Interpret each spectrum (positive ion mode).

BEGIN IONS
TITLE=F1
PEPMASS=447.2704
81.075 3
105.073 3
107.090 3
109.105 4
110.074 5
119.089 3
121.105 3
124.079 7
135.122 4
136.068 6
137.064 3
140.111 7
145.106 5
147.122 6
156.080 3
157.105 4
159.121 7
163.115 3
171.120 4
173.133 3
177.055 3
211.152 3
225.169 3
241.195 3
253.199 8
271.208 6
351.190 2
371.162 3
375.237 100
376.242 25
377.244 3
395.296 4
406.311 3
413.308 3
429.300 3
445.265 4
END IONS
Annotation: Candidate ion formulas, none certain: C25H39N2O3S+, score 0.10. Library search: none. Observed at 4.6 min.

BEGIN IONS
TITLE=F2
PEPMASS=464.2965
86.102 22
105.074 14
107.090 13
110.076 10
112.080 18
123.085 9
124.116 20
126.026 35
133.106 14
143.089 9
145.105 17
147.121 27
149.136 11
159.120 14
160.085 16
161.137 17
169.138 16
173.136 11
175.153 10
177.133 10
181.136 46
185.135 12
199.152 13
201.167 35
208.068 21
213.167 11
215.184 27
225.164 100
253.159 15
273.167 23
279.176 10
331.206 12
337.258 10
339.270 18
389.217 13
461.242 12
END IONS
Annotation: Candidate ion formulas, none certain: C25H42N3O3S+, score 0.09. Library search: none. Observed at 4.6 min.

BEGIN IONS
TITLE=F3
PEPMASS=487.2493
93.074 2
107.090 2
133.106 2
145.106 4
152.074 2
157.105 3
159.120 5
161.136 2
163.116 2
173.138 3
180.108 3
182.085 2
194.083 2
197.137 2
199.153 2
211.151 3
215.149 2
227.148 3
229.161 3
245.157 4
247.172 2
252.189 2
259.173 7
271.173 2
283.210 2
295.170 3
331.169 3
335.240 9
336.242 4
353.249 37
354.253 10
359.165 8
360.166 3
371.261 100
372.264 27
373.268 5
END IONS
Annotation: Candidate ion formulas, none certain: C23H39N2O7S+, score 0.08. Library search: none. Observed at 4.7 min.

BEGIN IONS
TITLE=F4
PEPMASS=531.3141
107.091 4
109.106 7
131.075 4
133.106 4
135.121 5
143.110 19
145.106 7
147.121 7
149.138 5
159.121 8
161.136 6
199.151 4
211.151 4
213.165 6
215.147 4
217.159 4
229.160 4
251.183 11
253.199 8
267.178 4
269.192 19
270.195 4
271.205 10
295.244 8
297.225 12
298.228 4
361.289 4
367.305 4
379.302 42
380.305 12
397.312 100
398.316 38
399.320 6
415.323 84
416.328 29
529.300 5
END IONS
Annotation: Best ion formula, uncertain: C27H48O8P+. This scan alone may not settle the call. Observed at 4.8 min.

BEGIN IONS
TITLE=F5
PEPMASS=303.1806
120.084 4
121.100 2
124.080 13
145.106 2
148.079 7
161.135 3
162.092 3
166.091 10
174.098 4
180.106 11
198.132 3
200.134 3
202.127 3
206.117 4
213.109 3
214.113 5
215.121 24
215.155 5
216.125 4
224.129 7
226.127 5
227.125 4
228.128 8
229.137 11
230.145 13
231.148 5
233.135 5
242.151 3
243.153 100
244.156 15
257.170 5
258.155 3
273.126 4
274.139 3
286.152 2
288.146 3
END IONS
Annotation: Candidate ion formulas, none certain: C16H23N4O2+, score 0.19. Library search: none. Observed at 5.1 min.

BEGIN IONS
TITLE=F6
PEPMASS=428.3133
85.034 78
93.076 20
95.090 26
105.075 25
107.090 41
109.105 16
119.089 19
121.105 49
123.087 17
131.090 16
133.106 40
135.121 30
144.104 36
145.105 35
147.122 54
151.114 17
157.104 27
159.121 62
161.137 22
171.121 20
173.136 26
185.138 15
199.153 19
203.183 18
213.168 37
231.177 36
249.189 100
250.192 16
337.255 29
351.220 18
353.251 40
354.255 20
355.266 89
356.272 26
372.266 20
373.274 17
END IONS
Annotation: Small ions: 151.114 C10H15O+. No formula scored well. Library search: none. Observed at 5.2 min.

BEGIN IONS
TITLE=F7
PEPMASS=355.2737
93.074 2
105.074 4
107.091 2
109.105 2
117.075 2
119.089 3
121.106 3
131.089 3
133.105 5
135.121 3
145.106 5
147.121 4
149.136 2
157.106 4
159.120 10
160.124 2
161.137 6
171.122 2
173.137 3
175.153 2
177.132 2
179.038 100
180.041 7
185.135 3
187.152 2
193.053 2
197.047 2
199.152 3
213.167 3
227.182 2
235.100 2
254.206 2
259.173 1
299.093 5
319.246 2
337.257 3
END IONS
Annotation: Candidate ion formulas, none certain: C23H35N2O+, score 0.08. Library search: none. Observed at 5.2 min.

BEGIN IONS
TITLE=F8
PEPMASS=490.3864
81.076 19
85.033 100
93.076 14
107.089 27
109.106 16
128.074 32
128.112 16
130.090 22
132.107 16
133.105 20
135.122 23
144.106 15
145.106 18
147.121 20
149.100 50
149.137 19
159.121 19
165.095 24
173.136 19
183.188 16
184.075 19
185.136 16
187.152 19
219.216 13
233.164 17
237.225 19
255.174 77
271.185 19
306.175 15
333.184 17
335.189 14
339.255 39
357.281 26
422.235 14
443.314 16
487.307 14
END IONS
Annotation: Best ion formula, uncertain: C30H52NO4+. This scan alone may not settle the call. Observed at 5.3 min.

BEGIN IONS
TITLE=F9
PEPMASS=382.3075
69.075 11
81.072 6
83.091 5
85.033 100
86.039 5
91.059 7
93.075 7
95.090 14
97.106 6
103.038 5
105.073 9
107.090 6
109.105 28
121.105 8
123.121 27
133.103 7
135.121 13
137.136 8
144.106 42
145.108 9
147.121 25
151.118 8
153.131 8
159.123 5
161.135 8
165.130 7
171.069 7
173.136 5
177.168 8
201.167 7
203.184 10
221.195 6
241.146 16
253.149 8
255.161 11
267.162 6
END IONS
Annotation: Small ions: 165.130 C11H17O+, 133.103 C10H13+. No formula scored well. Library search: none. Observed at 5.8 min.

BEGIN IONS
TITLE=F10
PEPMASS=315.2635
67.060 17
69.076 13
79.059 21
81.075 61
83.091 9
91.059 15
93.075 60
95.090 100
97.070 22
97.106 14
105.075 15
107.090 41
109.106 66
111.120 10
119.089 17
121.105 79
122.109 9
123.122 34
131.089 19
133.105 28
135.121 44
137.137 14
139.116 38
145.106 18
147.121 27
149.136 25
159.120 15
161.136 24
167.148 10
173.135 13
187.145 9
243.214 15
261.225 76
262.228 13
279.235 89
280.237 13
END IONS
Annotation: Best ion formula, uncertain: C17H35N2O3+. This spectrum alone may not be enough to confirm it. Much of the strong signal is not assigned to this ion. Observed at 5.8 min.

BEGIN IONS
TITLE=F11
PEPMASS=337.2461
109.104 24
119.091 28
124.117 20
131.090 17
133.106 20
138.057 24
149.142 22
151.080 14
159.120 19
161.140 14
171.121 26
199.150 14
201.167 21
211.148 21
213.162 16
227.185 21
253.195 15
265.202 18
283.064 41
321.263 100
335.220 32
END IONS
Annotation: Small ions: 161.140 C6H17N4O+, 149.142 C5H17N4O+. No formula scored well. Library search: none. Observed at 5.8 min.

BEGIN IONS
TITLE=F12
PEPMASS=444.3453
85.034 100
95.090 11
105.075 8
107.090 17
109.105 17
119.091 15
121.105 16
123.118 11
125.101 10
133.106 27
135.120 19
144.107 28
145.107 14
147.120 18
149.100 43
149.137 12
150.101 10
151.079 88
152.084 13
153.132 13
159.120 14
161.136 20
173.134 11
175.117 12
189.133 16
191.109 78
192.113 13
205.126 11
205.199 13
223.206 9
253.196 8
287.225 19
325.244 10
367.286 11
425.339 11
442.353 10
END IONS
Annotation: Small ions: 173.134 C13H17+, 123.118 C9H15+. No formula scored well. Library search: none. Observed at 6.0 min.

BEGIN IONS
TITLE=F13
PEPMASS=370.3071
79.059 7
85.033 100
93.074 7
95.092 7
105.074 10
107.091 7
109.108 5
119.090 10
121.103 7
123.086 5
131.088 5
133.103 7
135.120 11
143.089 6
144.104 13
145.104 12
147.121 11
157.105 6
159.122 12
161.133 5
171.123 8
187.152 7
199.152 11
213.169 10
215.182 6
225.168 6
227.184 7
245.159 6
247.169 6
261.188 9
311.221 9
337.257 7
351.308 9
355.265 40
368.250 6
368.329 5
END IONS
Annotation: Small ions: 133.103 C10H13+, 121.103 C9H13+. No formula scored well. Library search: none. Observed at 6.0 min.

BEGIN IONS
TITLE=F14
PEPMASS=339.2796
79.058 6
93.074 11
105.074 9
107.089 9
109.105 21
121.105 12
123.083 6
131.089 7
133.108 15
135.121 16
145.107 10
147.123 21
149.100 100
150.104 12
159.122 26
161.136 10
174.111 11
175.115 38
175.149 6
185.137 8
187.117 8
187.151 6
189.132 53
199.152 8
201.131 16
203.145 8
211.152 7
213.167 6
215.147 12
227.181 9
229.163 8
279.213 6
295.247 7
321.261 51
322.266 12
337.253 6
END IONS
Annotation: Small ions: 123.083 C8H11O+. No formula scored well. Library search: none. Observed at 6.3 min.

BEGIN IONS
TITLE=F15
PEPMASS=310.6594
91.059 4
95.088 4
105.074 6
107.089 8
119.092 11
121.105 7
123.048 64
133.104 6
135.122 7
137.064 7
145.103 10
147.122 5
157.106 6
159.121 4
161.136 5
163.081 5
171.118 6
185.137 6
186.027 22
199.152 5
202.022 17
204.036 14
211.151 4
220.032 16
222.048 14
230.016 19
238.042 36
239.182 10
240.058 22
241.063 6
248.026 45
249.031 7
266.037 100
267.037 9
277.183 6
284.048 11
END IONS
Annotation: No formula scored well. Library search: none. Observed at 6.3 min.

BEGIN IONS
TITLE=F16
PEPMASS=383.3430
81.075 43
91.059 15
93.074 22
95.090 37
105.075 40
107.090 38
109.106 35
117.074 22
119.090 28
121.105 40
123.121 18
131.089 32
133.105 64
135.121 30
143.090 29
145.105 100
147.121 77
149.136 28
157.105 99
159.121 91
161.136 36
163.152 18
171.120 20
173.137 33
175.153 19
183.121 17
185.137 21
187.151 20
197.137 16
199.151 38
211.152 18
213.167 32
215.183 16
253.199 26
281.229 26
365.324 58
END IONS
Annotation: Best ion formula, uncertain: C26H43N2+. This spectrum alone may not be enough to confirm it. Much of the strong signal is not assigned to this ion. Observed at 6.8 min.

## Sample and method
Organism or sample type: Mus musculus
Mass spectrometer: impact
Sample: method: LC-MS C18 positive ESI, maXis Impact; health: Chagas disease (infected); infection phase: post; latitude and longitude as deposited: 32.84 N, 117.26 W; extract: 50% methanol; treatment: Trypanosoma cruzi infection (CL+Luc); material: feces; time: day 49 post-infection
